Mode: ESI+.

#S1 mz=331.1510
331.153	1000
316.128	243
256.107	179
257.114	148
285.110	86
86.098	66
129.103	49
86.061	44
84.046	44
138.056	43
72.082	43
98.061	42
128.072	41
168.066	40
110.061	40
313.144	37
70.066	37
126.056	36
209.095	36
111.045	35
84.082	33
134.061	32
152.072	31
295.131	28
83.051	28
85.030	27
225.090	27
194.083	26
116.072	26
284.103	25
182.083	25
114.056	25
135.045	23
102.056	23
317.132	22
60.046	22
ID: Assigned ions: 138.056 C7H8NO2+, 129.103 C6H13N2O+, 86.098 C5H12N+, 86.061 C4H8NO+, 84.046 C4H6NO+, 72.082 C4H10N+. Ion C14H23N2O7+, likely [M+H]+ of C14H22N2O7; structure open. Elutes at 1.9 min.

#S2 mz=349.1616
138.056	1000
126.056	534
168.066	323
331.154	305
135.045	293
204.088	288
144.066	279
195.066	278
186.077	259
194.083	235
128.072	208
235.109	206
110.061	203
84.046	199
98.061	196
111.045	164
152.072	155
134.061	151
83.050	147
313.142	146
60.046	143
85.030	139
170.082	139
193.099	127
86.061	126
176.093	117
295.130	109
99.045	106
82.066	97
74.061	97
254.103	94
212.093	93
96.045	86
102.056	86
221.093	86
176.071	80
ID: Fragment formulas: 138.056 C7H8NO2+, 126.056 C6H8NO2+. Ion C14H25N2O8+, likely [M+H]+ of C14H24N2O8; structure open. Elutes at 1.9 min.

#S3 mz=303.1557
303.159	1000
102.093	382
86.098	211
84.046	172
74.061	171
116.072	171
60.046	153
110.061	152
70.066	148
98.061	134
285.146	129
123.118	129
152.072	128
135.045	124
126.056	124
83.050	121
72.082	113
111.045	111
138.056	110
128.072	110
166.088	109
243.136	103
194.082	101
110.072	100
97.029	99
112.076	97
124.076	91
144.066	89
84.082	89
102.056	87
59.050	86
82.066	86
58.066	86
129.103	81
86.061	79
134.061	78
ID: Main product ions: 102.093 C5H12NO+, 86.098 C5H12N+, 84.046 C4H6NO+, 74.061 C3H8NO+. Ion formula probably C13H23N2O6+. Elutes at 2.0 min.

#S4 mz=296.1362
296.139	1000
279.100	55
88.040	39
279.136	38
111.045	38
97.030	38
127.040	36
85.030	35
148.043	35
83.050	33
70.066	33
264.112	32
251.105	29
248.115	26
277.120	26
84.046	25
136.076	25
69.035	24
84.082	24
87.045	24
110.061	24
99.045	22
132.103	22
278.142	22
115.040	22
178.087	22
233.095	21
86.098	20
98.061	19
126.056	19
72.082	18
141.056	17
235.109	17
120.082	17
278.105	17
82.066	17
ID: Ion formula probably C11H22NO8+. This spectrum alone may not be enough to confirm it. Elutes at 2.0 min.

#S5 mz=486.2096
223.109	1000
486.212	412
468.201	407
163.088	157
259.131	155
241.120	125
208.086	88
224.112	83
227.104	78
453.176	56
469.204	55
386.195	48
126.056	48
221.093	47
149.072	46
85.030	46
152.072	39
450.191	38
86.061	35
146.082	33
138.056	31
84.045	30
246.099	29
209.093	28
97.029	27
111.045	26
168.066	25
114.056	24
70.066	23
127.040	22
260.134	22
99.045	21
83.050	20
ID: Main product ions: 468.201 C21H30N3O9+, 386.195 C17H28N3O7+, 259.131 C11H19N2O5+, 223.109 C11H15N2O3+, 163.088 C9H11N2O+, 126.056 C6H8NO2+. Ion formula probably C21H32N3O10+. Elutes at 2.0 min.

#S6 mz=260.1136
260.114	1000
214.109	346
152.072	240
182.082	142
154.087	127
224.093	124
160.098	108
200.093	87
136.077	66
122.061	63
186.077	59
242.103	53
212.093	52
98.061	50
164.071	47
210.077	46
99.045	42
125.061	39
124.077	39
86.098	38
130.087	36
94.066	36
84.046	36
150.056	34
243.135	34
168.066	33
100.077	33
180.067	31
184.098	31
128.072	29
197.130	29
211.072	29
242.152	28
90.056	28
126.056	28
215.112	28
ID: Losses from the precursor: H2O to 242.103, 2 H2O to 224.093, CH2O2 to 214.109, C2H4O2 to 200.093. Fragments with one fitting formula: 99.045 C5H7O2+, 98.061 C5H8NO+, 86.098 C5H12N+. Elutes at 2.1 min.

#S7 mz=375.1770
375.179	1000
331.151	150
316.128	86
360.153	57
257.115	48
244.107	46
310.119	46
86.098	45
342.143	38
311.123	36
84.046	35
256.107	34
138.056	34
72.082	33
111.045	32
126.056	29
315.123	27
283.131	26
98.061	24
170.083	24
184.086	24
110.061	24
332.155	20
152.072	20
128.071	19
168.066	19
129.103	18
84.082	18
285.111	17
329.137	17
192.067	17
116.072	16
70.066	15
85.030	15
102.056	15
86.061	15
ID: Main product ions: 244.107 C7H18NO8+, 86.098 C5H12N+. Ion C16H27N2O8+, likely [M+H]+ of C16H26N2O8; structure open. Elutes at 2.1 min.

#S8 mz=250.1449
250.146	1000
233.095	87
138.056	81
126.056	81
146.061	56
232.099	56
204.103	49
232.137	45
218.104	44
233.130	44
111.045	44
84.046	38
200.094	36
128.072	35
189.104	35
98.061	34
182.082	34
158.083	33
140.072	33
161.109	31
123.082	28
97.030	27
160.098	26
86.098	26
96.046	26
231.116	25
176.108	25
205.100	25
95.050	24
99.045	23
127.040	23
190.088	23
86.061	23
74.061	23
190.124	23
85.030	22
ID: Main product ions: 146.061 C9H8NO+, 138.056 C7H8NO2+, 126.056 C6H8NO2+. Ion formula probably C14H20NO3+. Elutes at 2.2 min.

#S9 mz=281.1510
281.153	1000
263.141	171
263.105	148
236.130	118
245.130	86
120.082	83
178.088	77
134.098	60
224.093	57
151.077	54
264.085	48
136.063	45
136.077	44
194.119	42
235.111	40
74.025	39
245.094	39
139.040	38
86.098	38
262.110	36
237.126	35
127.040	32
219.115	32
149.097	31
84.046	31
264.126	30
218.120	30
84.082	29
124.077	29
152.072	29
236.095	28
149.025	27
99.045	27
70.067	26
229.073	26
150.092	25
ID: Ion formula probably C14H21N2O4+. Another ion of the same compound would help confirm this. Elutes at 2.3 min.

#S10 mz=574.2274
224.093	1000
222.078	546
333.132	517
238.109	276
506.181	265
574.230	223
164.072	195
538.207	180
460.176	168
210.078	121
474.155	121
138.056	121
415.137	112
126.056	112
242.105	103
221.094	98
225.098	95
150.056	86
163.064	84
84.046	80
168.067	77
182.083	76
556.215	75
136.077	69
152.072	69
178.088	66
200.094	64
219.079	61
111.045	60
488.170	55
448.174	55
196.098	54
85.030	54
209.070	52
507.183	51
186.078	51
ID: Tentative formulas, best first: C36H32NO6+ (score 0.78, explains 93%). Under C36H32NO6+: assigned ions: 506.181 C35H24NO3+, 333.132 C25H17O+, 238.109 C12H16NO4+, 224.093 C11H14NO4+, 222.078 C11H12NO4+, 164.072 C9H10NO2+. Losses from the precursor: 2 H2O to 538.207. Elutes at 2.3 min.

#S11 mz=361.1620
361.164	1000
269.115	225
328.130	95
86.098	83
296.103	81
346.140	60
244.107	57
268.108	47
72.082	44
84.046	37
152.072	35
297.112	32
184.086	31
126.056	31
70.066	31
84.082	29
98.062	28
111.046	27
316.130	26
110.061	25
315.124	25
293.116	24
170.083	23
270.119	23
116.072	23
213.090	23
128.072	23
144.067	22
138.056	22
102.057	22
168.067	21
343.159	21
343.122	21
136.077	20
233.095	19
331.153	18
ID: Fragments: 269.115 C12H17N2O5+, 86.098 C5H12N+. Ion C15H25N2O8+, likely [M+H]+ of C15H24N2O8; structure open. Elutes at 2.3 min.

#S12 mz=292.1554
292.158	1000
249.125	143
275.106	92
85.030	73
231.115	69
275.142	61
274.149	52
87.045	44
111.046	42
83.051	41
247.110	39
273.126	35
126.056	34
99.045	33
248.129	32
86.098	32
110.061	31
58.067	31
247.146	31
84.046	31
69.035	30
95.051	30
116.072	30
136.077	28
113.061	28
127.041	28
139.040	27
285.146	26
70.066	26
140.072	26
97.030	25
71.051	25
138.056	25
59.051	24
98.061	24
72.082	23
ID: Fragments with one fitting formula: 111.046 C6H7O2+, 87.045 C4H7O2+, 85.030 C4H5O2+. Elutes at 2.4 min.

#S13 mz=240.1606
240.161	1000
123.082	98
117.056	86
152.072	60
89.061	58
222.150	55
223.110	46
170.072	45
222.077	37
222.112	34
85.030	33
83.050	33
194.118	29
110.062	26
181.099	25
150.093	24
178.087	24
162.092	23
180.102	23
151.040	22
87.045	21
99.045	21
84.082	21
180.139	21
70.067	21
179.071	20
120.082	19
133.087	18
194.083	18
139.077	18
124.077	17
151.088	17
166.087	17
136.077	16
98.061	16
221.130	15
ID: Assigned ions: 152.072 C8H10NO2+, 117.056 C5H9O3+, 85.030 C4H5O2+, 83.050 C5H7O+. Ion C13H22NO3+, likely [M+H]+ of C13H21NO3; structure open. Elutes at 2.4 min.

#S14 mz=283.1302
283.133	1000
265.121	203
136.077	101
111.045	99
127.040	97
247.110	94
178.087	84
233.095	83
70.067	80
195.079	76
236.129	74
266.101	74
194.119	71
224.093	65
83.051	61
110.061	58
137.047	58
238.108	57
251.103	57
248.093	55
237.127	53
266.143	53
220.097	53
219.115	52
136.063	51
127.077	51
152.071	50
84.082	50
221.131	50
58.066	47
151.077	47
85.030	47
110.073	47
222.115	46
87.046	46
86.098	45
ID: Peaks explained: 265.121 C13H17N2O4+, 136.077 C8H10NO+, 111.045 C6H7O2+. Ion formula probably C13H19N2O5+. Elutes at 2.4 min.

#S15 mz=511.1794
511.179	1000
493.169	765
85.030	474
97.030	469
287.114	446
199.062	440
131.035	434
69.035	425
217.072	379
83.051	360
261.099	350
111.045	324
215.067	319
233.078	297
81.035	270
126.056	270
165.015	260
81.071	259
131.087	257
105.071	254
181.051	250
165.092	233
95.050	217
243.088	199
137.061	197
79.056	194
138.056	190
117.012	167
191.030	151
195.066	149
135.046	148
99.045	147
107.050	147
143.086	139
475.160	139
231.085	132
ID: Losses from the precursor: H2O to 493.169, 2 H2O to 475.160. Fragments with one fitting formula: 97.030 C5H5O2+, 85.030 C4H5O2+, 69.035 C4H5O+. Elutes at 2.4 min.

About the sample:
Listed for the study as a whole: Synechococcus, environmental samples
Instrument: Q Exactive
Method: Pos mode, MS2
Material: marine DOM
Title: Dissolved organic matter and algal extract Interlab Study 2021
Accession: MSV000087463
